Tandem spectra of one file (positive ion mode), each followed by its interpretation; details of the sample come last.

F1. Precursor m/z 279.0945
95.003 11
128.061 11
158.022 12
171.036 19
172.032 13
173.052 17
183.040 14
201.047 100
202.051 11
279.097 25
C18H15OP, seen as [M+H]+; assigned to Triphenylphosphine oxide, O=P(c1ccccc1)(c1ccccc1)c1ccccc1. Class: Benzene and substituted derivatives. A better scan would help confirm this. Confidence 0.93. Observed at 380 s. Collision energy 15.
Peaks:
  201.047 C12H10OP+ from *P(=O)(c1ccccc1)c1ccccc1
Structure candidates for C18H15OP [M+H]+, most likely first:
  Triphenylphosphine oxide, O=P(c1ccccc1)(c1ccccc1)c1ccccc1: 0.93
  other: 0.07

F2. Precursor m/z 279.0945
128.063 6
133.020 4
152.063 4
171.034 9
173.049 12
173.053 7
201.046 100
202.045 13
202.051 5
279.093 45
Likely Triphenylphosphine oxide, O=P(c1ccccc1)(c1ccccc1)c1ccccc1 (C18H15OP, [M+H]+). Class: Benzene and substituted derivatives. Confidence 0.71. Observed at 380 s. Collision energy 15.
Peaks:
  201.046 C12H10OP+ from *P(=O)(c1ccccc1)c1ccccc1
  279.093 C18H16OP+ precursor
Structure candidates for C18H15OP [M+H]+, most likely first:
  Triphenylphosphine oxide, O=P(c1ccccc1)(c1ccccc1)c1ccccc1: 0.71
  other: 0.29

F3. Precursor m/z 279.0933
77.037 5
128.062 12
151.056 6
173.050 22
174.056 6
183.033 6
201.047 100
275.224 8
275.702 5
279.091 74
Tentatively Triphenylphosphine oxide, O=P(c1ccccc1)(c1ccccc1)c1ccccc1 (C18H15OP, [M+H]+). Class: Benzene and substituted derivatives. Confidence 0.69. Observed at 382 s. Collision energy 15.
Peaks:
  201.047 C12H10OP+ (C6H6 lost)
  279.091 C18H16OP+ precursor
Structure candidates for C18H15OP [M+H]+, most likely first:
  Triphenylphosphine oxide, O=P(c1ccccc1)(c1ccccc1)c1ccccc1: 0.69
  other: 0.31

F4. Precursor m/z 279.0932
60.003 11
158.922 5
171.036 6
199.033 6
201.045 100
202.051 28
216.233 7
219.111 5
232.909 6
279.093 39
C18H16OP+; most likely C18H15OP as [M+H]+. No structure assigned. Class: Benzene and substituted derivatives. A better scan would help confirm this. Confidence 0.93. Observed at 382 s. Collision energy 15.
Peaks:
  201.045 C12H10OP+ (C6H6 lost)
  279.093 C18H16OP+ precursor
Structure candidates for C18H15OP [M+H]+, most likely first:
  Triphenylphosphine oxide, O=P(c1ccccc1)(c1ccccc1)c1ccccc1: 0.10
  other: 0.90

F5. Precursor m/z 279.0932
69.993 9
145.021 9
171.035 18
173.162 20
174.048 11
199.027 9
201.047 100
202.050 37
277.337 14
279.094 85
C18H16OP+; most likely C18H15OP as [M+H]+. No structure assigned. Class: Benzene and substituted derivatives. A better scan would help confirm this. Confidence 0.93. Observed at 383 s. Collision energy 15.
Peaks:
  201.047 C12H10OP+ (C6H6 lost)
  279.094 C18H16OP+ precursor
Structure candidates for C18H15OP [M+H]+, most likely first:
  Triphenylphosphine oxide, O=P(c1ccccc1)(c1ccccc1)c1ccccc1: 0.10
  other: 0.90

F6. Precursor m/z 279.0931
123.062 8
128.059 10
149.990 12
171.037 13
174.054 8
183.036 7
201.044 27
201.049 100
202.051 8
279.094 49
Composition C18H16OP+; not identified further. A better scan would help confirm this. Much of the strong signal is not assigned to this ion. Observed at 384 s. Collision energy 15.

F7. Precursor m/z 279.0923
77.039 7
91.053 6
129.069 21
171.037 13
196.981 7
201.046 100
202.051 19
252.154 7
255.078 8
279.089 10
Tentatively Triphenylphosphine oxide, O=P(c1ccccc1)(c1ccccc1)c1ccccc1 (C18H15OP, [M+H]+). Class: Benzene and substituted derivatives. Confidence 0.67. Observed at 385 s. Collision energy 15.
Peaks:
  201.046 C12H10OP+ (C6H6 lost)
  279.089 C18H16OP+ precursor
Structure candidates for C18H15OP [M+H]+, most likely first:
  Triphenylphosphine oxide, O=P(c1ccccc1)(c1ccccc1)c1ccccc1: 0.67
  other: 0.33

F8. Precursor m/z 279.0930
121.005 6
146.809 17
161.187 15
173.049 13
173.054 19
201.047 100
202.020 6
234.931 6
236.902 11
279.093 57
Likely Triphenylphosphine oxide, O=P(c1ccccc1)(c1ccccc1)c1ccccc1 (C18H15OP, [M+H]+). Class: Benzene and substituted derivatives. Confidence 0.89. Observed at 386 s. Collision energy 15.
Peaks:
  201.047 C12H10OP+ from *P(=O)(c1ccccc1)c1ccccc1
  279.093 C18H16OP+ precursor
Structure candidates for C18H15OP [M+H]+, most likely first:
  Triphenylphosphine oxide, O=P(c1ccccc1)(c1ccccc1)c1ccccc1: 0.89
  other: 0.11

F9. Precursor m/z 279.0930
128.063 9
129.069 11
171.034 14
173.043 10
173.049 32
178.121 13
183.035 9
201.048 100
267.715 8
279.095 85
Composition C18H16OP+; not identified further. A better scan would help confirm this. Observed at 386 s. Collision energy 15.

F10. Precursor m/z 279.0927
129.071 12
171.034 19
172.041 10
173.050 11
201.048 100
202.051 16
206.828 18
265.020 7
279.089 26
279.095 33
Tentatively Triphenylphosphine oxide, O=P(c1ccccc1)(c1ccccc1)c1ccccc1 (C18H15OP, [M+H]+). Class: Benzene and substituted derivatives. Confidence 0.69. Observed at 387 s. Collision energy 15.
Peaks:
  201.048 C12H10OP+ (C6H6 lost)
  279.089 C18H16OP+ precursor
  279.095 C18H16OP+ precursor
Structure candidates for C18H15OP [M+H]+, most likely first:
  Triphenylphosphine oxide, O=P(c1ccccc1)(c1ccccc1)c1ccccc1: 0.69
  other: 0.31

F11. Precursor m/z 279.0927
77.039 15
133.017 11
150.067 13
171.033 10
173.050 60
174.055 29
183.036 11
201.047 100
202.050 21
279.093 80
Likely Triphenylphosphine oxide, O=P(c1ccccc1)(c1ccccc1)c1ccccc1 (C18H15OP, [M+H]+). Class: Benzene and substituted derivatives. Confidence 0.71. Observed at 387 s. Collision energy 15.
Peaks:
  201.047 C12H10OP+ from *P(=O)(c1ccccc1)c1ccccc1
  279.093 C18H16OP+ precursor
Structure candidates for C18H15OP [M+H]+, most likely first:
  Triphenylphosphine oxide, O=P(c1ccccc1)(c1ccccc1)c1ccccc1: 0.71
  other: 0.29

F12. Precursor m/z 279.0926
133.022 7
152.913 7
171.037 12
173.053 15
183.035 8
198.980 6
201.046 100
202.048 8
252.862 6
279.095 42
Likely Triphenylphosphine oxide, O=P(c1ccccc1)(c1ccccc1)c1ccccc1 (C18H15OP, [M+H]+). Class: Benzene and substituted derivatives. A better scan would help confirm this. Confidence 0.85. Observed at 390 s. Collision energy 15.
Peaks:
  201.046 C12H10OP+ from *P(=O)(c1ccccc1)c1ccccc1
  279.095 C18H16OP+ precursor
Structure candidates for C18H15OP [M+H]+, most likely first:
  Triphenylphosphine oxide, O=P(c1ccccc1)(c1ccccc1)c1ccccc1: 0.85
  other: 0.15

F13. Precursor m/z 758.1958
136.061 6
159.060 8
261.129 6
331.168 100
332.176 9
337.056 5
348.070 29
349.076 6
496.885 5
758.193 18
C25H42N7O14P2S+; most likely C25H41N7O14P2S as [M+H]+. No structure assigned. Confidence 0.90. Observed at 391 s. Collision energy 15.
Structure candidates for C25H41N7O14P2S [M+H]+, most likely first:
  CC(C)C(=O)SCCNC(=O)CCNC(=O)C(O)C(C)(C)COP(=O)(O)OP(=O)(O)OCC1OC(n2cnc3c(N)ncnc32)C(O)C1O (in silico): 0.10
  CCCC(=O)SCCNC(=O)CCNC(=O)C(O)C(C)(C)COP(=O)(O)OP(=O)(O)OCC1OC(n2cnc3c(N)ncnc32)C(O)C1O (in silico): 0.09
  other: 0.81

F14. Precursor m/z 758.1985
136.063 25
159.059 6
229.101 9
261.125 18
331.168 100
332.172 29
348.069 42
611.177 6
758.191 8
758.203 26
C25H42N7O14P2S+; most likely C25H41N7O14P2S as [M+H]+. No structure assigned. Confidence 0.90. Observed at 391 s. Collision energy 15.
Peaks:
  159.059 C6H11N2OS+
  758.191 C25H42N7O14P2S+ precursor
  758.203 C25H42N7O14P2S+ precursor
Structure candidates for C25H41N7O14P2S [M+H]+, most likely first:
  CC(C)C(=O)SCCNC(=O)CCNC(=O)C(O)C(C)(C)COP(=O)(O)OP(=O)(O)OCC1OC(n2cnc3c(N)ncnc32)C(O)C1O (in silico): 0.10
  CCCC(=O)SCCNC(=O)CCNC(=O)C(O)C(C)(C)COP(=O)(O)OP(=O)(O)OCC1OC(n2cnc3c(N)ncnc32)C(O)C1O (in silico): 0.09
  other: 0.81

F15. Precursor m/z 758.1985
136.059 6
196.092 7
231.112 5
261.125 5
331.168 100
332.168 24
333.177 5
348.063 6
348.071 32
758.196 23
C25H42N7O14P2S+; most likely C25H41N7O14P2S as [M+H]+. No structure assigned. A better scan would help confirm this. Confidence 0.88. Observed at 392 s. Collision energy 15.
Structure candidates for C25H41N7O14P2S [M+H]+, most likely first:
  CC(C)C(=O)SCCNC(=O)CCNC(=O)C(O)C(C)(C)COP(=O)(O)OP(=O)(O)OCC1OC(n2cnc3c(N)ncnc32)C(O)C1O (in silico): 0.08
  CCCC(=O)SCCNC(=O)CCNC(=O)C(O)C(C)(C)COP(=O)(O)OP(=O)(O)OCC1OC(n2cnc3c(N)ncnc32)C(O)C1O (in silico): 0.08
  other: 0.84

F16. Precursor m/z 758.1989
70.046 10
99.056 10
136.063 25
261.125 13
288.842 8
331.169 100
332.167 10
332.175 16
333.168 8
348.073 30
C25H42N7O14P2S+; most likely C25H41N7O14P2S as [M+H]+. No structure assigned. A better scan would help confirm this. Confidence 0.88. Observed at 392 s. Collision energy 15.
Peaks:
  99.056 C4H7N2O+
Structure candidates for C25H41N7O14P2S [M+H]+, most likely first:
  CC(C)C(=O)SCCNC(=O)CCNC(=O)C(O)C(C)(C)COP(=O)(O)OP(=O)(O)OCC1OC(n2cnc3c(N)ncnc32)C(O)C1O (in silico): 0.08
  CCCC(=O)SCCNC(=O)CCNC(=O)C(O)C(C)(C)COP(=O)(O)OP(=O)(O)OCC1OC(n2cnc3c(N)ncnc32)C(O)C1O (in silico): 0.08
  other: 0.84

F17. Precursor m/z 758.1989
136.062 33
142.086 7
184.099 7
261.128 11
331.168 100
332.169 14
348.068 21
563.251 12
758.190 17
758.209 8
C25H42N7O14P2S+; most likely C25H41N7O14P2S as [M+H]+. No structure assigned. Confidence 0.89. Observed at 393 s. Collision energy 15.
Structure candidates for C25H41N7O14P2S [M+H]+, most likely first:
  CC(C)C(=O)SCCNC(=O)CCNC(=O)C(O)C(C)(C)COP(=O)(O)OP(=O)(O)OCC1OC(n2cnc3c(N)ncnc32)C(O)C1O (in silico): 0.10
  CCCC(=O)SCCNC(=O)CCNC(=O)C(O)C(C)(C)COP(=O)(O)OP(=O)(O)OCC1OC(n2cnc3c(N)ncnc32)C(O)C1O (in silico): 0.09
  other: 0.81

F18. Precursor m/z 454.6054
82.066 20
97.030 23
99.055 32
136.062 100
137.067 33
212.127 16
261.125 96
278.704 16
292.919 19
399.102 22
Reads as multiply charged ion. This ion alone may not settle the call. Confidence 0.90. Observed at 393 s. Collision energy 15.

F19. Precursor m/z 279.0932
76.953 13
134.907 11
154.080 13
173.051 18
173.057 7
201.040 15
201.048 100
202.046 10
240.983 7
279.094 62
Composition C18H16OP+; not identified further. A better scan would help confirm this. Observed at 394 s. Collision energy 15.

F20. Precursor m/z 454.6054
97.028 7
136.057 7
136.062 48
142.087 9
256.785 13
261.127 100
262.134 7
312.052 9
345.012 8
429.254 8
Reads as multiply charged ion. This ion alone may not settle the call. Confidence 0.90. Observed at 394 s. Collision energy 15.

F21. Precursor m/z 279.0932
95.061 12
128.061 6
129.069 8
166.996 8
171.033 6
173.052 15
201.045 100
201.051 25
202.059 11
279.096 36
Tentatively Triphenylphosphine oxide, O=P(c1ccccc1)(c1ccccc1)c1ccccc1 (C18H15OP, [M+H]+). Confidence 0.68. Observed at 394 s. Collision energy 15.
Peaks:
  201.045 C12H10OP+ (C6H6 lost)
Structure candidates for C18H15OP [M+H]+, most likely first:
  Triphenylphosphine oxide, O=P(c1ccccc1)(c1ccccc1)c1ccccc1: 0.68
  other: 0.32

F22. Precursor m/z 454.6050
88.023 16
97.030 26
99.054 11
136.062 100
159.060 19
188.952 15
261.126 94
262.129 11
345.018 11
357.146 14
Reads as multiply charged ion. This ion alone may not settle the call. Confidence 0.90. Observed at 394 s. Collision energy 15.

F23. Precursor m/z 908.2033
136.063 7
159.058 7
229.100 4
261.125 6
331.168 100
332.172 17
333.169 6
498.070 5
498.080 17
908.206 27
Tentatively CC(C(=O)SCCNC(=O)CCNC(=O)C(O)C(C)(C)COP(=O)(O)OP(=O)(O)OCC1OC(n2cnc3c(N)ncnc32)C(O)C1OP(=O)(O)O)C(=O)C(C)(C)C or a related isomer (C29H48N7O18P3S, [M+H]+). Class: Fatty Acyls. Confidence 0.52. Observed at 395 s. Collision energy 15.
Peaks:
  159.058 C6H11N2OS+
  908.206 C29H49N7O18P3S+ precursor

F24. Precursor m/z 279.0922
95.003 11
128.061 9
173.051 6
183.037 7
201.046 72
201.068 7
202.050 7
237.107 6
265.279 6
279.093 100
Likely Triphenylphosphine oxide, O=P(c1ccccc1)(c1ccccc1)c1ccccc1 (C18H15OP, [M+H]+). Class: Benzene and substituted derivatives. Confidence 0.86. Observed at 395 s. Collision energy 15.
Peaks:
  201.046 C12H10OP+ from *P(=O)(c1ccccc1)c1ccccc1
  279.093 C18H16OP+ precursor
Structure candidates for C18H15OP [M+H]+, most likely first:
  Triphenylphosphine oxide, O=P(c1ccccc1)(c1ccccc1)c1ccccc1: 0.86
  other: 0.14

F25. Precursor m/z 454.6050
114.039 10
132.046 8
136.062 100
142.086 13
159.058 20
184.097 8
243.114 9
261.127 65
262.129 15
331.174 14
Reads as multiply charged ion. This ion alone may not settle the call. Confidence 0.90. Observed at 395 s. Collision energy 15.

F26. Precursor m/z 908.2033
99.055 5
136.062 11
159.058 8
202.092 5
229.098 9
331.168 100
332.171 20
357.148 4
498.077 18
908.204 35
Tentatively CC(C(=O)SCCNC(=O)CCNC(=O)C(O)C(C)(C)COP(=O)(O)OP(=O)(O)OCC1OC(n2cnc3c(N)ncnc32)C(O)C1OP(=O)(O)O)C(=O)C(C)(C)C or a related isomer (C29H48N7O18P3S, [M+H]+). Class: Fatty Acyls. Confidence 0.52. Observed at 395 s. Collision energy 15.
Peaks:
  99.055 C4H7N2O+
  159.058 C6H11N2OS+
  908.204 C29H49N7O18P3S+ precursor

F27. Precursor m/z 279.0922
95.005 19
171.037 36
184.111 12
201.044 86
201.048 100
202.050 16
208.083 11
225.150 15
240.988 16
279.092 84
Composition C18H16OP+; not identified further. Observed at 396 s. Collision energy 15.

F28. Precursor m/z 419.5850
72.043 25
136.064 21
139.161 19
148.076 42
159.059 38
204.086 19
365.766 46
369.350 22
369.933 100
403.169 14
Reads as multiply charged ion. This ion alone may not settle the call. Confidence 0.90. Observed at 397 s. Collision energy 15.

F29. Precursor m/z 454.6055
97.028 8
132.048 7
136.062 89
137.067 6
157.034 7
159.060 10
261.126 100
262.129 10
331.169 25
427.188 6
Reads as multiply charged ion. This ion alone may not settle the call. Confidence 0.90. Observed at 397 s. Collision energy 15.

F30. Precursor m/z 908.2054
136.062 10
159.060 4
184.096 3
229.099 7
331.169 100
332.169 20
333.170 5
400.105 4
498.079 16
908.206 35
Tentatively CC(C(=O)SCCNC(=O)CCNC(=O)C(O)C(C)(C)COP(=O)(O)OP(=O)(O)OCC1OC(n2cnc3c(N)ncnc32)C(O)C1OP(=O)(O)O)C(=O)C(C)(C)C or a related isomer (C29H48N7O18P3S, [M+H]+). Class: Fatty Acyls. Confidence 0.52. Observed at 397 s. Collision energy 15.
Peaks:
  159.060 C6H11N2OS+
  908.206 C29H49N7O18P3S+ precursor

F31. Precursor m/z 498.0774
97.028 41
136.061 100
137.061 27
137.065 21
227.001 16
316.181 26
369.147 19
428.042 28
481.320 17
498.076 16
Ion formula probably C14H22N5O11P2+. Class: Purine nucleotides. Confidence 0.63. Observed at 398 s. Collision energy 15.
Peaks:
  97.028 C5H5O2+
  137.061 C8H9O2+
  498.076 C14H22N5O11P2+ precursor
Structure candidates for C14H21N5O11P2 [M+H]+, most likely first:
  CCCC(=O)Nc1ncnc2c1ncn2C1OC(COP(=O)(O)OP(=O)(O)O)C(O)C1O: 0.05
  CCCC(=O)OCC1OC(n2cnc3c(N)ncnc32)C(O)C1OP(=O)(O)OP(=O)(O)O: 0.05
  other: 0.90

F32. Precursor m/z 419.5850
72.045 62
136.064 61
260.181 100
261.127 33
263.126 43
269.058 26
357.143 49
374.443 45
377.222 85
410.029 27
Reads as multiply charged ion. This ion alone may not settle the call. Confidence 0.90. Observed at 398 s. Collision energy 15.

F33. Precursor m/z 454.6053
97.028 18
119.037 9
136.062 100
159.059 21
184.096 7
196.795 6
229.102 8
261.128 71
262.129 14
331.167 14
Reads as multiply charged ion. This ion alone may not settle the call. Confidence 0.90. Observed at 398 s. Collision energy 15.

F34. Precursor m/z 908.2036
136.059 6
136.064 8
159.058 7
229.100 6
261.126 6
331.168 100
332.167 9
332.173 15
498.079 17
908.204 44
Tentatively CC(C(=O)SCCNC(=O)CCNC(=O)C(O)C(C)(C)COP(=O)(O)OP(=O)(O)OCC1OC(n2cnc3c(N)ncnc32)C(O)C1OP(=O)(O)O)C(=O)C(C)(C)C or a related isomer (C29H48N7O18P3S, [M+H]+). Class: Fatty Acyls. Confidence 0.52. Observed at 398 s. Collision energy 15.

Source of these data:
MS platform: Waters SYNAPT G2-S
